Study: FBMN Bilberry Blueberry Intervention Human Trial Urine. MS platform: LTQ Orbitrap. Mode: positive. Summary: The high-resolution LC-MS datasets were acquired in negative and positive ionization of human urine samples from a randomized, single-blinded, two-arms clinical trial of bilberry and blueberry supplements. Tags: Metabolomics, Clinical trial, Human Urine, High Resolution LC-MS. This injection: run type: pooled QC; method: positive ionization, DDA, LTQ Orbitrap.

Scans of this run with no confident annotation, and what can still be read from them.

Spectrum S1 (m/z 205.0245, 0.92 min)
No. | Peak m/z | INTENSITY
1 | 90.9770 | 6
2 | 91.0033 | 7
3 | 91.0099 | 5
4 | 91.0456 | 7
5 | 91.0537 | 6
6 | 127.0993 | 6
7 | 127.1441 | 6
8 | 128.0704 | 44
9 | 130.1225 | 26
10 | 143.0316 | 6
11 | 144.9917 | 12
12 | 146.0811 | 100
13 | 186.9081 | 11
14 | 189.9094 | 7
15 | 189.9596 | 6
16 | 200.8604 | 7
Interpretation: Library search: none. Formula: undetermined.

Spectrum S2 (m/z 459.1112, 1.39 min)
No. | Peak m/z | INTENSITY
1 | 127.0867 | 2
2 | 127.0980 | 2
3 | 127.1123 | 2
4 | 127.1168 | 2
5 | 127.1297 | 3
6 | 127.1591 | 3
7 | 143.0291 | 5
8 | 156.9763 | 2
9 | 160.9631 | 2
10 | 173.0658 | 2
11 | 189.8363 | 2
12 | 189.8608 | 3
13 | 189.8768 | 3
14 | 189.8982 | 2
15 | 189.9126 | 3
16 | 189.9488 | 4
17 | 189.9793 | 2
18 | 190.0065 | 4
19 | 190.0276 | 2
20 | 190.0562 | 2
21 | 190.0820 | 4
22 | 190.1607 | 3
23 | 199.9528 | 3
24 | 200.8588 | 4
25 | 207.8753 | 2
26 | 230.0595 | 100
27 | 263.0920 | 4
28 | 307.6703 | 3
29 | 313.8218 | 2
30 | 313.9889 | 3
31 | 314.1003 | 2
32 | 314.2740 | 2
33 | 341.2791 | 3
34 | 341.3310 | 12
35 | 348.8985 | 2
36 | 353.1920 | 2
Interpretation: Ion formula probably C24H19N4O4S+.

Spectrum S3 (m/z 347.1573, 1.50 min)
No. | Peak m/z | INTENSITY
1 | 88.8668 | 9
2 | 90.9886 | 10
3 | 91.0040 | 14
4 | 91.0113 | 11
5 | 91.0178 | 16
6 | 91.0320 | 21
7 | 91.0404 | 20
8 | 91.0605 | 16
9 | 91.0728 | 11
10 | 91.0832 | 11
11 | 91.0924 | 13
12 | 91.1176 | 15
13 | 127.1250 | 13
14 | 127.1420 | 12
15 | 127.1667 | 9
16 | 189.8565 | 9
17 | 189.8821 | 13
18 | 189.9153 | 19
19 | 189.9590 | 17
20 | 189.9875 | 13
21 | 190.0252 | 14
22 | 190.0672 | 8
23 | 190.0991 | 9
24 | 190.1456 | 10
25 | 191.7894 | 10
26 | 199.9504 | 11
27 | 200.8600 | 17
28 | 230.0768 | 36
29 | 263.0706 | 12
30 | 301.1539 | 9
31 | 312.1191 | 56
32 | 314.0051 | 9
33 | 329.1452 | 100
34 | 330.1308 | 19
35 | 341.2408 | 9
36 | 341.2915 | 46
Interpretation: Ion formula probably C16H24N2NaO5+.
